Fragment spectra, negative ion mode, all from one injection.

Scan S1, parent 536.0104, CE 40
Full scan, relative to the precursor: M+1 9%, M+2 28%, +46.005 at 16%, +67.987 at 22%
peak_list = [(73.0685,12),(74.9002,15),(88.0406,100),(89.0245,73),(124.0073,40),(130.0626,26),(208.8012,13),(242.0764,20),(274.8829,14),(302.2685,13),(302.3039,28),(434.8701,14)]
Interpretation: Formula: undetermined. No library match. tR 1.3 min.

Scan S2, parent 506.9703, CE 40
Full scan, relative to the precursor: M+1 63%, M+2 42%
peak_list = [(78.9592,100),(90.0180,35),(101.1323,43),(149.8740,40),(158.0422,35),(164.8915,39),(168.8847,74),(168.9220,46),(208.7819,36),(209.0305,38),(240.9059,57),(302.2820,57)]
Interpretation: Reads as inorganic or metal-containing ion. Confidence 0.65. tR 1.1 min.

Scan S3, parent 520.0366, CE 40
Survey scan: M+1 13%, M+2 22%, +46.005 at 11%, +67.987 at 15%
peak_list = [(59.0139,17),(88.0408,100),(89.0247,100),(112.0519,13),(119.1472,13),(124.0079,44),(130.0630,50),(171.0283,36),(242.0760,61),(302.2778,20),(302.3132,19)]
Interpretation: Formula: undetermined. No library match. tR 1.3 min.

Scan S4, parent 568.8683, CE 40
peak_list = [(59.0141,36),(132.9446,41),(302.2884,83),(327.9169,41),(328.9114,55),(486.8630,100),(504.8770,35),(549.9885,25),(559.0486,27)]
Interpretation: Reads as inorganic or metal-containing ion. Confidence 0.65. tR 0.6 min.

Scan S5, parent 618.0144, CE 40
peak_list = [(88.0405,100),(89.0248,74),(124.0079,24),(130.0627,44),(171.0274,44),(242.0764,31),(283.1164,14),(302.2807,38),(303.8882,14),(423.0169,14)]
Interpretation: Formula: undetermined. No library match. tR 1.3 min.

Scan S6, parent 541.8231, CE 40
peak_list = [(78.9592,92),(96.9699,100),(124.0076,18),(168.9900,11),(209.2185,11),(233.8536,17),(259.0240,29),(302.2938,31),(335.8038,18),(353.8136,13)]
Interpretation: Reads as inorganic or metal-containing ion. Confidence 0.80. The spectrum may be mixed. tR 1.2 min.

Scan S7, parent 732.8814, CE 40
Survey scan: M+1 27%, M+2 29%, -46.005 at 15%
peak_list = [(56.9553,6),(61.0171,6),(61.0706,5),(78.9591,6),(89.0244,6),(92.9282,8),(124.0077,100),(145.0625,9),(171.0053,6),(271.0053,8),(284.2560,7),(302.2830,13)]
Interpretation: Formula: undetermined. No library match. tR 1.2 min.

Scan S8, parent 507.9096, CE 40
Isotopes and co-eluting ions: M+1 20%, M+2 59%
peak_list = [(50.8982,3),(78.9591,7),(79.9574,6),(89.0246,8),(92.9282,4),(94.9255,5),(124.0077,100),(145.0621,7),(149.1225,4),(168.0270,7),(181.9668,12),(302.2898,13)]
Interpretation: Formula: undetermined. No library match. tR 1.2 min.

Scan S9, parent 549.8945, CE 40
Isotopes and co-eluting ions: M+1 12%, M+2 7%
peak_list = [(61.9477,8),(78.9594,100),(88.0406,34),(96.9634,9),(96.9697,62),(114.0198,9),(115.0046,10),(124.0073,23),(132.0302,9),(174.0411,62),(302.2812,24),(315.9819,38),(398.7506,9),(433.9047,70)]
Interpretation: Formula: undetermined. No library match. tR 1.2 min.

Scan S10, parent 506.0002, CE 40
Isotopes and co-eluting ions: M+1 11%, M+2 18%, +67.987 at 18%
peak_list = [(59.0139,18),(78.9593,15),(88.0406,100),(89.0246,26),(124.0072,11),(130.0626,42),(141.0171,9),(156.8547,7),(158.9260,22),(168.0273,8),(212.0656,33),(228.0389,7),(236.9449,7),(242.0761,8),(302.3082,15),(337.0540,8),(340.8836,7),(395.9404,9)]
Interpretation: Formula: undetermined. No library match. tR 1.3 min.

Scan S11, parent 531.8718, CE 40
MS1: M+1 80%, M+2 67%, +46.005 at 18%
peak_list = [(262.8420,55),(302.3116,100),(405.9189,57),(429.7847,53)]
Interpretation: Reads as inorganic or metal-containing ion. Confidence 0.65. tR 0.6 min.

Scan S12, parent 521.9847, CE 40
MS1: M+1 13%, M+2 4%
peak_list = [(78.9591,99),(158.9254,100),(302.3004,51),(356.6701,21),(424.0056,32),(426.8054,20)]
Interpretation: Likely formula C10H16N5O14P3 ([M-H]-, ion C10H15N5O14P3-). Much of the strong signal is not assigned to this ion. tR 1.1 min.

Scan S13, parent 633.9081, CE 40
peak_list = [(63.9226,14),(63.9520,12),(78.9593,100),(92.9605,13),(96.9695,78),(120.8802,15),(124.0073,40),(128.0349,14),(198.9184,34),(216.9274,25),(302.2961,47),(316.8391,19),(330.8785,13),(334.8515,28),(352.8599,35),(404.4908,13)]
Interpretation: Reads as inorganic or metal-containing ion. Confidence 0.65. tR 1.2 min.

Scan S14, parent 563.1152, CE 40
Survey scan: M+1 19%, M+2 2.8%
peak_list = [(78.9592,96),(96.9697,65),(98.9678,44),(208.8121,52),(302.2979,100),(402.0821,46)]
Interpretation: Reads as inorganic or metal-containing ion. Confidence 0.65. tR 1.1 min.

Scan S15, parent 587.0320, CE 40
peak_list = [(78.9593,84,"O3P-"),(79.9577,13),(94.9253,8),(96.9699,18,"H2O4P-"),(124.0077,100),(158.2019,6),(269.3287,6),(302.3106,10),(405.9092,10),(587.0256,12,"C15H22N2NaO17P2- (precursor)")]
Interpretation: [M+Na-2H]- of C15H24N2O17P2; probably Uridine diphosphate glucose, O=c1nc(O)ccn1C1OC(COP(=O)(O)OP(=O)(O)OC2OC(CO)C(O)C(O)C2O)C(O)C1O or a near isomer. Another ion of the same compound would help confirm this. Confidence 0.77. The spectrum may be mixed. tR 1.2 min.

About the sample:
Acquired on: Thermo Q Exactive HF hybrid Orbitrap
Run type: pooled QC
Sample: material: Brain cortex; chromatography: Reversed phase; Thermo Hypersil GOLD aQ (100 x 2.1mm,1.9um)
Project: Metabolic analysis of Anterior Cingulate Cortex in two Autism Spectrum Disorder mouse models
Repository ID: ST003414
